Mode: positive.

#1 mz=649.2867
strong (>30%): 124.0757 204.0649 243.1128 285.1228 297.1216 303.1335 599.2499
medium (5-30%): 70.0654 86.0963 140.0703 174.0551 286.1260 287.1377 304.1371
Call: Low-mass fragments fit 86.0963 C5H12N+, 70.0654 C4H8N+. Often a marker: 86.0963 (leucine or isoleucine immonium), 70.0654 (proline immonium); isomers are possible. Formula: undetermined. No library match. Observed at 3.2 min.

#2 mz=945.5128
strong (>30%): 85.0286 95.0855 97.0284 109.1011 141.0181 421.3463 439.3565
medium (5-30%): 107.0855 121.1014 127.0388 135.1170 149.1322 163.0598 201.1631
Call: Low-mass fragments fit 149.1322 C11H17+, 135.1170 C10H15+, 121.1014 C9H13+, 109.1011 C8H13+, 107.0855 C8H11+, 95.0855 C7H11+, 85.0286 C4H5O2+. Formula: undetermined. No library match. Observed at 3.2 min.

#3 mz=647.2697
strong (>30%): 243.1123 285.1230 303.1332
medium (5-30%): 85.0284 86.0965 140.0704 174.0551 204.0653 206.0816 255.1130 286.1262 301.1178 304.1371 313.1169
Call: Low-mass fragments fit 86.0965 C5H12N+, 85.0284 C4H5O2+. Formula: undetermined. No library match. Observed at 3.2 min.

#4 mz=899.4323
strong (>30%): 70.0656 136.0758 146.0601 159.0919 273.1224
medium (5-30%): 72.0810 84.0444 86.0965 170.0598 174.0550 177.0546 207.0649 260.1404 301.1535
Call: Best ion formula, uncertain: C46H59N8O11+. Observed at 3.2 min.
Fragment ions: 273.1224: C15H17N2O3+; 207.0649: C11H11O4+; 177.0546: C10H9O3+; 174.0550: C10H8NO2+; 170.0598: C11H8NO+; 159.0919: C10H11N2+; 146.0601: C9H8NO+; 136.0758: C8H10NO+; 86.0965: C5H12N+; 84.0444: C4H6NO+; 72.0810: C4H10N+; 70.0656: C4H8N+

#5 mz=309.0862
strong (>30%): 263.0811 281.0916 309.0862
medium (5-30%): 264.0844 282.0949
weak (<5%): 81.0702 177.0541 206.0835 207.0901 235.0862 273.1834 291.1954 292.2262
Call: Likely Flazin, O=C(O)c1cc2c([nH]c3ccccc32)c(-c2ccc(CO)o2)n1 (C17H12N2O4, [M+H]+). Observed at 3.2 min.
Fragment ions: 309.0862: C17H13N2O4+ precursor; 281.0916: C16H13N2O3+ (loss of CO); 263.0811: C16H11N2O2+ (loss of CH2O2)
Structure candidates for C17H12N2O4 [M+H]+, most likely first: Flazin, O=C(O)c1cc2c([nH]c3ccccc32)c(-c2ccc(CO)o2)n1 (0.75); something else (0.25)

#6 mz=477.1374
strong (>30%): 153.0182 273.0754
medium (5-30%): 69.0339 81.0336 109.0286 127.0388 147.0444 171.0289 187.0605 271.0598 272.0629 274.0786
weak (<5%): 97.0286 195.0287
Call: [M+H]+ of C23H24O11; a weak lead is CC(=O)OCC1OC(Oc2cc(O)c3c(c2)OC(c2ccc(O)cc2)CC3=O)C(O)C(O)C1O or something close to it. Class: Flavonoids. Observed at 3.3 min.
Fragment ions: 273.0754: C15H13O5+; 271.0598: C15H11O5+; 195.0287: C9H7O5+; 187.0605: C8H11O5+; 171.0289: C7H7O5+; 153.0182: C7H5O4+; 147.0444: C9H7O2+; 127.0388: C6H7O3+; 109.0286: C6H5O2+; 97.0286: C5H5O2+; 81.0336: C5H5O+; 69.0339: C4H5O+
Structure candidates for C23H24O11 [M+H]+, most likely first: CC(=O)OCC1OC(Oc2cc(O)c3c(c2)OC(c2ccc(O)cc2)CC3=O)C(O)C(O)C1O (0.11); something else (0.89)

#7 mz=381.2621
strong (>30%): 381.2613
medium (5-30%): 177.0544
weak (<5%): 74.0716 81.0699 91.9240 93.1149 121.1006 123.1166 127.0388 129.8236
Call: Best ion formula, uncertain: C20H38NaO5+. Another ion of the same compound would help confirm this. Observed at 3.3 min.

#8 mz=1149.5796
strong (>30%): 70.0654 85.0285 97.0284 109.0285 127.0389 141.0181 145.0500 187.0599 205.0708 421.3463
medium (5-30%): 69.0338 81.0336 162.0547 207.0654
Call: Low-mass fragments fit 109.0285 C6H5O2+, 97.0284 C5H5O2+, 85.0285 C4H5O2+, 81.0336 C5H5O+, 70.0654 C4H8N+, 69.0338 C4H5O+. Often a marker: 70.0654 (proline immonium); isomers are possible. Formula: undetermined. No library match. Observed at 3.3 min.

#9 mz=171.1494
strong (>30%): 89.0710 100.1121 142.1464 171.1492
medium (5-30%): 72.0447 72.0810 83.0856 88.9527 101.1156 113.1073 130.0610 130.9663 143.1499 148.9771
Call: Ion C9H19N2O+, likely [M+H]+ of C9H18N2O; structure open. Observed at 3.3 min.
Fragment ions: 171.1492: C9H19N2O+ precursor; 113.1073: C6H13N2+ (loss of C3H6O); 100.1121: C6H14N+ (loss of C3H5NO); 89.0710: C3H9N2O+ (loss of C6H10); 83.0856: C6H11+ (loss of C3H8N2O); 72.0810: C4H10N+ (loss of C5H9NO); 72.0447: C3H6NO+ (loss of C6H13N)
Structure candidates for C9H18N2O [M+H]+, most likely first: 3-Cyclohexyl-1,1-dimethylurea, CN(C)C(=O)NC1CCCCC1 (0.32); 1-Cyclohexyl-3-ethylurea, CCNC(=O)NC1CCCCC1 (0.04); something else (0.64)

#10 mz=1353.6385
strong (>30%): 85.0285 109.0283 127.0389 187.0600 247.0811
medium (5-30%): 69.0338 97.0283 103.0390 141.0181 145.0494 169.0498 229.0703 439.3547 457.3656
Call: Best ion formula, uncertain: C63H101O31+. Observed at 3.3 min.
Fragment ions: 457.3656: C30H49O3+; 439.3547: C30H47O2+; 247.0811: C10H15O7+; 229.0703: C10H13O6+; 187.0600: C8H11O5+; 169.0498: C8H9O4+; 145.0494: C6H9O4+; 141.0181: C6H5O4+; 127.0389: C6H7O3+; 109.0283: C6H5O2+; 103.0390: C4H7O3+; 97.0283: C5H5O2+; 85.0285: C4H5O2+; 69.0338: C4H5O+

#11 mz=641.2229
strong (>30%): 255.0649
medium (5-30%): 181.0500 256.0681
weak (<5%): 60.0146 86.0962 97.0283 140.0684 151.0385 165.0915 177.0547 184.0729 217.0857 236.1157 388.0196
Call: Best ion formula, uncertain: C33H37O13+. Class: Furanoid lignans. This scan alone may not settle the call. Observed at 3.3 min.
Fragment ions: 255.0649: C15H11O4+; 181.0500: C9H9O4+

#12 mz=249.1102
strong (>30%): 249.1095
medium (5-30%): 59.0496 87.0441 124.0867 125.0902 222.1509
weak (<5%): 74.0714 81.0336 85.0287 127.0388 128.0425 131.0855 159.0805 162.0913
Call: Best ion formula, uncertain: C12H18NaO4+. This scan alone may not settle the call. Observed at 3.3 min.
Fragment ions: 249.1095: C12H18NaO4+ precursor; 159.0805: C11H11O+ (loss of CH7NaO3); 131.0855: C10H11+ (loss of C2H7NaO4); 127.0388: C6H7O3+ (loss of C6H11NaO); 87.0441: C4H7O2+ (loss of C8H11NaO2); 85.0287: C4H5O2+ (loss of C8H13NaO2); 81.0336: C5H5O+ (loss of C7H13NaO3); 59.0496: C3H7O+ (loss of C9H11NaO3)

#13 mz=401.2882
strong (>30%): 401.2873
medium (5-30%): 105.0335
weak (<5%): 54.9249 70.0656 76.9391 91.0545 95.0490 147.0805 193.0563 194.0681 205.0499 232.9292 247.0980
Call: Low-mass fragments fit 91.0545 C7H7+, 70.0656 C4H8N+. Formula: undetermined. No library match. Observed at 3.3 min.

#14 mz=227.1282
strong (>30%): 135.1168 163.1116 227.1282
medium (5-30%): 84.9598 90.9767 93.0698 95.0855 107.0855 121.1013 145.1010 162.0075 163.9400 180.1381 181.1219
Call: Ion C12H19O4+, likely [M+H]+ of C12H18O4; structure open. Observed at 3.3 min.
Fragment ions: 227.1282: C12H19O4+ precursor; 181.1219: C11H17O2+ (loss of CH2O2); 163.1116: C11H15O+ (loss of CH2O2 + H2O); 145.1010: C11H13+ (loss of CH6O4); 135.1168: C10H15+ (loss of C2H4O4); 121.1013: C9H13+ (loss of C3H6O4); 107.0855: C8H11+ (loss of C4H8O4); 95.0855: C7H11+ (loss of C5H8O4); 93.0698: C7H9+ (loss of C5H10O4)

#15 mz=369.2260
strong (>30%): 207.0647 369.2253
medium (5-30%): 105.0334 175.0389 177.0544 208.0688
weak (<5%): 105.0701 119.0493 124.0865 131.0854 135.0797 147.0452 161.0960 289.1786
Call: Best ion formula, uncertain: C20H33O6+. Another ion of the same compound would help confirm this. Observed at 3.3 min.

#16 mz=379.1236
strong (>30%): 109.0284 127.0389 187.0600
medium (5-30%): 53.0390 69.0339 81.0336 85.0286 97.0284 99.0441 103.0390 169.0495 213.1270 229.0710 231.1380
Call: Ion C15H23O11+, likely [M+H]+ of C15H22O11; structure open. Observed at 3.4 min.
Fragment ions: 229.0710: C10H13O6+ (loss of C5H10O5); 187.0600: C8H11O5+ (loss of C7H12O6); 169.0495: C8H9O4+; 127.0389: C6H7O3+; 109.0284: C6H5O2+; 103.0390: C4H7O3+; 99.0441: C5H7O2+; 97.0284: C5H5O2+; 85.0286: C4H5O2+; 81.0336: C5H5O+; 69.0339: C4H5O+; 53.0390: C4H5+

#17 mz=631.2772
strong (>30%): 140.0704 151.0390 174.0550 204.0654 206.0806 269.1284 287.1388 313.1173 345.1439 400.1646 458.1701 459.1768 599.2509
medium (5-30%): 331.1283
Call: [M+H]+ of C34H38N4O8; a weak lead is C=CC1=C(C)C(=Cc2[nH]c(C3c4[nH]c(CC5NC(=O)C(C)=C5CCO)c(C)c4C(=O)C3C(=O)OC)c(CCC(=O)O)c2C)NC1=O or something close to it. Class: Tetrapyrroles and derivatives. Observed at 3.4 min.
Fragment ions: 599.2509: C33H35N4O7+ (loss of CH4O); 459.1768: C23H27N2O8+ (loss of C11H12N2); 458.1701: C26H24N3O5+ (loss of C8H15NO3); 400.1646: C24H22N3O3+; 345.1439: C18H21N2O5+; 331.1283: C17H19N2O5+; 313.1173: C17H17N2O4+; 287.1388: C16H19N2O3+; 269.1284: C16H17N2O2+; 206.0806: C11H12NO3+; 204.0654: C11H10NO3+; 174.0550: C10H8NO2+; 151.0390: C8H7O3+; 140.0704: C7H10NO2+
Structure candidates for C34H38N4O8 [M+H]+, most likely first: C=CC1=C(C)C(=Cc2[nH]c(C3c4[nH]c(CC5NC(=O)C(C)=C5CCO)c(C)c4C(=O)C3C(=O)OC)c(CCC(=O)O)c2C)NC1=O (0.38); C=CC1=C(C)C(c2[nH]c(C3c4[nH]c(Cc5[nH]c(C=O)c(C)c5CCO)c(C)c4C(=O)C3C(=O)OC)c(CCC(=O)O)c2C)NC1=O (0.03); something else (0.59)

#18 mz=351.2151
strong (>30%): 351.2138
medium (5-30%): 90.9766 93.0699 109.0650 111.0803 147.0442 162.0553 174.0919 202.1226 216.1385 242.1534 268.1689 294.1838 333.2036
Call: Mass differences fit H2O to 333.2036. Low-mass fragments fit 109.0650 C7H9O+, 93.0699 C7H9+. Formula: undetermined. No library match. Observed at 3.4 min.

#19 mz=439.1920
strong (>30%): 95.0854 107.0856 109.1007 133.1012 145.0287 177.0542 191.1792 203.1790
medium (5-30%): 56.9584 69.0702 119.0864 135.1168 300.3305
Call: Low-mass fragments fit 135.1168 C10H15+, 133.1012 C10H13+, 119.0864 C9H11+, 109.1007 C8H13+, 107.0856 C8H11+, 95.0854 C7H11+, 69.0702 C5H9+. Formula: undetermined. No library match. Observed at 3.4 min.

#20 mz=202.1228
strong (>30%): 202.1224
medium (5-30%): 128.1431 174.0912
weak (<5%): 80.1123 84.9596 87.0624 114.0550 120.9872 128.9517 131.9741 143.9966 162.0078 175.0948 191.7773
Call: Ion C13H16NO+, likely [M+H]+ of C13H15NO; structure open. This scan alone may not settle the call. Observed at 3.4 min.
Fragment ions: 202.1224: C13H16NO+ precursor; 174.0912: C11H12NO+ (loss of C2H4)
Structure candidates for C13H15NO [M+H]+, most likely first: 4-ethoxy-3,8-dimethylquinoline, CCOc1c(C)cnc2c(C)cccc12 (0.19); 6-ethoxy-2,4-dimethylquinoline, CCOc1ccc2nc(C)cc(C)c2c1 (0.10); 2-ethoxy-4,8-dimethylquinoline, CCOc1cc(C)c2cccc(C)c2n1 (0.03); something else (0.68)

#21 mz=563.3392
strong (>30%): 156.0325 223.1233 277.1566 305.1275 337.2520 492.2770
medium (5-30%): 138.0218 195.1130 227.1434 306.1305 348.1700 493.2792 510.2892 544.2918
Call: Ion C27H51N2O8S+, likely [M+NH4]+ of C27H47NO8S; structure open. Class: Steroids and steroid derivatives. This scan alone may not settle the call. Observed at 3.5 min.
Fragment ions: 510.2892: C27H44NO6S+ (loss of 2 H2O + NH3); 492.2770: C27H42NO5S+ (loss of H9NO3); 277.1566: C12H25N2O3S+; 227.1434: C16H19O+; 223.1233: C15H15N2+; 195.1130: C10H15N2O2+; 156.0325: C3H10NO4S+; 138.0218: C3H8NO3S+
Structure candidates for C27H47NO8S [M+NH4]+, most likely first: CC(CCC(=O)NC(CO)CS(=O)(=O)O)C1CCC2C3C(O)CC4CC(O)CCC4(C)C3CC(O)C12C (0.38); CC(CCC(=O)NCC(O)CS(=O)(=O)O)C1CCC2C3C(O)CC4CC(O)CCC4(C)C3CC(O)C12C (in silico) (0.04); something else (0.58)

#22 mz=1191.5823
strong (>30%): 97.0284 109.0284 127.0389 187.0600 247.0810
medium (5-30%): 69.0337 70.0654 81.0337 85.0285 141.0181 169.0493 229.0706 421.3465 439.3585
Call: Low-mass fragments fit 109.0284 C6H5O2+, 97.0284 C5H5O2+, 85.0285 C4H5O2+, 81.0337 C5H5O+, 70.0654 C4H8N+, 69.0337 C4H5O+. Often a marker: 70.0654 (proline immonium); isomers are possible. Formula: undetermined. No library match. Observed at 3.5 min.

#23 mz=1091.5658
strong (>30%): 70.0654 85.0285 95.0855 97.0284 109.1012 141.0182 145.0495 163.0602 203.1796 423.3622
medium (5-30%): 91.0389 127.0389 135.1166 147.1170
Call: Low-mass fragments fit 147.1170 C11H15+, 135.1166 C10H15+, 109.1012 C8H13+, 95.0855 C7H11+, 91.0389 C3H7O3+, 85.0285 C4H5O2+, 70.0654 C4H8N+. Often a marker: 70.0654 (proline immonium); isomers are possible. Formula: undetermined. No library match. Observed at 3.5 min.

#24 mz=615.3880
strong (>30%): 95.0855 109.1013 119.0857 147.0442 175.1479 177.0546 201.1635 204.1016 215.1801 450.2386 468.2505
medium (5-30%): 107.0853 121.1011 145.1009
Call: Ion formula C36H55O8+; adduct and structure open. Another ion of the same compound would help confirm this. Observed at 3.5 min.
Fragment ions: 468.2505: C28H36O6+•; 215.1801: C16H23+; 201.1635: C15H21+; 177.0546: C10H9O3+; 175.1479: C13H19+; 147.0442: C9H7O2+; 145.1009: C11H13+; 121.1011: C9H13+; 119.0857: C9H11+; 109.1013: C8H13+; 107.0853: C8H11+; 95.0855: C7H11+

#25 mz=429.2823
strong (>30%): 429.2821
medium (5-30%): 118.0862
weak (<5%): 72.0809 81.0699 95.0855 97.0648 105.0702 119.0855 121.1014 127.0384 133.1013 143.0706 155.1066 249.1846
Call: Low-mass fragments fit 143.0706 C7H11O3+, 133.1013 C10H13+, 121.1014 C9H13+, 119.0855 C9H11+, 118.0862 C5H12NO2+, 105.0702 C8H9+, 97.0648 C6H9O+, 95.0855 C7H11+, 81.0699 C6H9+, 72.0809 C4H10N+. Formula: undetermined. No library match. Observed at 3.6 min.

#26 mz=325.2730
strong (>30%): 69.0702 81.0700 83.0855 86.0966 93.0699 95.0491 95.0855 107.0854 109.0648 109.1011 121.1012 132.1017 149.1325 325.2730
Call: Low-mass fragments fit 149.1325 C11H17+, 121.1012 C9H13+, 109.1011 C8H13+, 109.0648 C7H9O+, 107.0854 C8H11+, 95.0855 C7H11+, 95.0491 C6H7O+, 93.0699 C7H9+, 86.0966 C5H12N+, 83.0855 C6H11+, 81.0700 C6H9+, 69.0702 C5H9+. Often a marker: 86.0966 (leucine or isoleucine immonium); isomers are possible. Formula: undetermined. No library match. Observed at 3.6 min.

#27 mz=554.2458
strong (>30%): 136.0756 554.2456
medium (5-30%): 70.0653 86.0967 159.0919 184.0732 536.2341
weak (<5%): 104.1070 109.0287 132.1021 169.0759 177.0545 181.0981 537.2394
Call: Mass differences fit H2O to 536.2341. Low-mass fragments fit 159.0919 C10H11N2+, 132.1021 C6H14NO2+, 109.0287 C6H5O2+, 104.1070 C5H14NO+, 86.0967 C5H12N+, 70.0653 C4H8N+. Often a marker: 159.0919 (tryptophan immonium), 104.1070 (choline), 70.0653 (proline immonium); isomers are possible. Ranked ion formulas (unconfirmed): C27H37N3NaO8+ (score 0.14, explains 92%). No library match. Observed at 3.6 min.

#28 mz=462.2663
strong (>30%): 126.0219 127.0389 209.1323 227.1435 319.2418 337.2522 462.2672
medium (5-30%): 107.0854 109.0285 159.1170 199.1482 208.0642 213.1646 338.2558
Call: Best ion formula, uncertain: C26H40NO4S+. Observed at 3.6 min.
Fragment ions: 462.2672: C26H40NO4S+ precursor; 337.2522: C24H33O+ (loss of C2H7NO3S); 319.2418: C24H31+ (loss of C2H9NO4S); 227.1435: C16H19O+; 213.1646: C16H21+; 209.1323: C16H17+; 208.0642: C7H14NO4S+; 199.1482: C15H19+; 159.1170: C12H15+; 127.0389: C6H7O3+; 126.0219: C2H8NO3S+; 109.0285: C6H5O2+; 107.0854: C8H11+

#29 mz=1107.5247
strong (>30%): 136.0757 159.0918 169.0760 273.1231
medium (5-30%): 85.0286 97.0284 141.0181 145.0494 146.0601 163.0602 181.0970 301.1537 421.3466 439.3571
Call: Low-mass fragments fit 159.0918 C10H11N2+, 85.0286 C4H5O2+. Often a marker: 159.0918 (tryptophan immonium); isomers are possible. Formula: undetermined. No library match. Observed at 3.6 min.

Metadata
Sample origin: Mus musculus
MS platform: Q Exactive
Study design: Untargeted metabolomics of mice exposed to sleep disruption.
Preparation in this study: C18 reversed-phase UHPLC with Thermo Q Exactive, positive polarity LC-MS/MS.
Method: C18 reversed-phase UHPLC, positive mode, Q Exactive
Strain: C57BL/6N
Treatment: sleep disruption (group not specified)
Data set: ONR MouseStudy
